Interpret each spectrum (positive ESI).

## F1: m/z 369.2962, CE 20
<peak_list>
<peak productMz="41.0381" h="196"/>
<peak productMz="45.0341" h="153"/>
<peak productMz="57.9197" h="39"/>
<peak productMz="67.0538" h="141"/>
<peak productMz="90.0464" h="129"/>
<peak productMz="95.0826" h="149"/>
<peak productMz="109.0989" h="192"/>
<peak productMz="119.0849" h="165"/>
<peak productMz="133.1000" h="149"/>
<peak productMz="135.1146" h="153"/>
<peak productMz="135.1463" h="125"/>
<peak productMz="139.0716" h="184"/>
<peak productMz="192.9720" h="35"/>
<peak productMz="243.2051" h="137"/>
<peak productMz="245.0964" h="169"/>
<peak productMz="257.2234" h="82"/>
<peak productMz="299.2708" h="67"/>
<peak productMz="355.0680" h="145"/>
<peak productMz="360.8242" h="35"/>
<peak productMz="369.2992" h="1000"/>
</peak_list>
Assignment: Tentative composition C22H41O4+. The spectrum may be mixed. Elutes at 1144 s.

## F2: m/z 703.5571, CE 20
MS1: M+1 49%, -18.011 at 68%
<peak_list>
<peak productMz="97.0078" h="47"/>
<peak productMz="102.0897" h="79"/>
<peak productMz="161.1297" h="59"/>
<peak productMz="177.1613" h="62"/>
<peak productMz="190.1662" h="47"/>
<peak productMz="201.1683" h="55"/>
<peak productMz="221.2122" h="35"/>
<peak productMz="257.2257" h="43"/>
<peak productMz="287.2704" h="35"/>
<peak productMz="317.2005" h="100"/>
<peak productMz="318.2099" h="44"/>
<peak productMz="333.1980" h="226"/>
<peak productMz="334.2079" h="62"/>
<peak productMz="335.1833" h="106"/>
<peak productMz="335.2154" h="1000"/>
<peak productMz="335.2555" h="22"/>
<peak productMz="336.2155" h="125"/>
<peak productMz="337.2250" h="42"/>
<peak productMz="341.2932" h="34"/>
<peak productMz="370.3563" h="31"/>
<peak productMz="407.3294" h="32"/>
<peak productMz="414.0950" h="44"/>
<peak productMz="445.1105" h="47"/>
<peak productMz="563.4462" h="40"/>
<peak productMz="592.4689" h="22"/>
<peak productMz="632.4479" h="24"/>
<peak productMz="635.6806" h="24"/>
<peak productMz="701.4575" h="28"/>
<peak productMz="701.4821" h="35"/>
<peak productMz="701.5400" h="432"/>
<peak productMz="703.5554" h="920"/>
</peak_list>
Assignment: Tentative composition C45H76NaO4+. A better scan would help confirm this. Some main peaks are unassigned, so the spectrum may be mixed. Elutes at 1144 s.

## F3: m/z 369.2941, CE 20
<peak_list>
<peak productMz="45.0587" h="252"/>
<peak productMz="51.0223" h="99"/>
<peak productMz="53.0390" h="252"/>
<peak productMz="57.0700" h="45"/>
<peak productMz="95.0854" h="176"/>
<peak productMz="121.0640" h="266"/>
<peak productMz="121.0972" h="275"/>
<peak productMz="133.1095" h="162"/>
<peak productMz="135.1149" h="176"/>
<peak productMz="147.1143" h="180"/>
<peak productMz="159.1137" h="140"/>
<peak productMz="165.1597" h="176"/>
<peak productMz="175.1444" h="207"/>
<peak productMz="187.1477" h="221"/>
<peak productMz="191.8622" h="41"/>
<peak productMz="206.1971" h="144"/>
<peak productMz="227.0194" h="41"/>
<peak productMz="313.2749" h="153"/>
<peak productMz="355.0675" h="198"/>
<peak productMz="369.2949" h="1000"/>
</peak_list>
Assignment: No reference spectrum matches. No formula scored well. Low-mass fragments fit 121.0640 C8H9O+, 57.0700 C4H9+, 51.0223 C4H3+. The spectrum may be mixed. Elutes at 1144 s.

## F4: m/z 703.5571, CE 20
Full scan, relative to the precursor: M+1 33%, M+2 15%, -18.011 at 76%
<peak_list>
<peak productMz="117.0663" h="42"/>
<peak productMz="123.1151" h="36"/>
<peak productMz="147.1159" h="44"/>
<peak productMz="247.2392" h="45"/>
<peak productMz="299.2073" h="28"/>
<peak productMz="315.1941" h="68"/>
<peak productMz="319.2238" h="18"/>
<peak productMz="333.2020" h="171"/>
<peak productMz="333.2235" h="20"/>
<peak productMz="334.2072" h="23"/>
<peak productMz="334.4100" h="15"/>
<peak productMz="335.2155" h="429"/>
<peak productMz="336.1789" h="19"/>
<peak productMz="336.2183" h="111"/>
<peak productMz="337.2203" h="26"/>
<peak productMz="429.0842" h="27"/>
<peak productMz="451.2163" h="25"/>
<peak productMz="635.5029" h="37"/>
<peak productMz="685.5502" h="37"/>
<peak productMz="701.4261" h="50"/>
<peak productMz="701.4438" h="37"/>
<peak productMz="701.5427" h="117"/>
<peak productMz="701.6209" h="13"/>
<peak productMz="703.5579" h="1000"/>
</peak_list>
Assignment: Tentative composition C45H76NaO4+. A better scan would help confirm this. Elutes at 1144 s.

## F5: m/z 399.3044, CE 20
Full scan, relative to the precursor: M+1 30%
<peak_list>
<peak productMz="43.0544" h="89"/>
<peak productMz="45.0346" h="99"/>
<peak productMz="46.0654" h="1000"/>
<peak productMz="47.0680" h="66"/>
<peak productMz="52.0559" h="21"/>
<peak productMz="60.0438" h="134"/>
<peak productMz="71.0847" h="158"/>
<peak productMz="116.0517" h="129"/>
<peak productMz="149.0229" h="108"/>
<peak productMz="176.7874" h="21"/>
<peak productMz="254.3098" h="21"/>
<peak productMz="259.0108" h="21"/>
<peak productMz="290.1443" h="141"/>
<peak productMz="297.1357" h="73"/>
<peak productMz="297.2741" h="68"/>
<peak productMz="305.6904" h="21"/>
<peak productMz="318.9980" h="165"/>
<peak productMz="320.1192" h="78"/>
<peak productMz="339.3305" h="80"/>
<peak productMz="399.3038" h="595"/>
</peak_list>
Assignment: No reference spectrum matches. No formula scored well. Low-mass fragments fit 71.0847 C5H11+, 60.0438 C2H6NO+, 43.0544 C3H7+. Elutes at 1145 s.

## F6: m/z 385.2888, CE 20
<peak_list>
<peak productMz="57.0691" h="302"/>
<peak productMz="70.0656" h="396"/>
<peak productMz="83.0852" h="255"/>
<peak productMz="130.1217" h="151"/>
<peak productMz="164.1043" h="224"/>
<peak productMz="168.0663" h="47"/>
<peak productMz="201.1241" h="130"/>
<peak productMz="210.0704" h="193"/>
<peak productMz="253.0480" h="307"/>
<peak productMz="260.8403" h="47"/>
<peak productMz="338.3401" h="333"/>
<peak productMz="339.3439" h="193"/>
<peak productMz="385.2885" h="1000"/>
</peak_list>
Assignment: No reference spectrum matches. No formula scored well. Low-mass fragments fit 130.1217 C7H16NO+, 83.0852 C6H11+, 57.0691 C4H9+. Elutes at 1145 s.

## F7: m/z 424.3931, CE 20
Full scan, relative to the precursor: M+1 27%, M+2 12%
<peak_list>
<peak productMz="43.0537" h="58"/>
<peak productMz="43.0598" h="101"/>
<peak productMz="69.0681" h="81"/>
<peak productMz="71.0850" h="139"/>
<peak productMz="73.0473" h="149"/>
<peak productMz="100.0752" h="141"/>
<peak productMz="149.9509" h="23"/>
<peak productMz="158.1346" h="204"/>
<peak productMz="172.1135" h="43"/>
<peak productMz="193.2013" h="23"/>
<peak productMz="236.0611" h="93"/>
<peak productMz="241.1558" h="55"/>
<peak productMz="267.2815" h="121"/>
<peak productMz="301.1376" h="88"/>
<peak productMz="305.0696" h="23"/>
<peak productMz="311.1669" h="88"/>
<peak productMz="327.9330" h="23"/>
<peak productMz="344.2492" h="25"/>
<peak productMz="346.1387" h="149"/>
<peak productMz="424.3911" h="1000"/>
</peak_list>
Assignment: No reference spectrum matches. No formula scored well. Low-mass fragments fit 100.0752 C5H10NO+, 71.0850 C5H11+, 43.0537 C3H7+. Elutes at 1145 s.

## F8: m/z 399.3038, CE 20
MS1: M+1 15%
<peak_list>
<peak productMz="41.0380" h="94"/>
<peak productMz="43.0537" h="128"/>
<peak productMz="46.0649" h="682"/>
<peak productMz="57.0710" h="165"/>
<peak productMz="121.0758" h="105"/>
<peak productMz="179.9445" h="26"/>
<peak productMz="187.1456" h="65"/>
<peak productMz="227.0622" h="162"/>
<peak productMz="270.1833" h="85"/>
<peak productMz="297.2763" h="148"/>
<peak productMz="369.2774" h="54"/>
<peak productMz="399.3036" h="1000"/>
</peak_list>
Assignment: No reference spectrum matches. No formula scored well. Low-mass fragments fit 46.0649 C2H8N+, 43.0537 C3H7+, 41.0380 C3H5+. Elutes at 1145 s.

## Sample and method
Organism: Homo sapiens
Instrument: Bruker TIMS tof MS
Sample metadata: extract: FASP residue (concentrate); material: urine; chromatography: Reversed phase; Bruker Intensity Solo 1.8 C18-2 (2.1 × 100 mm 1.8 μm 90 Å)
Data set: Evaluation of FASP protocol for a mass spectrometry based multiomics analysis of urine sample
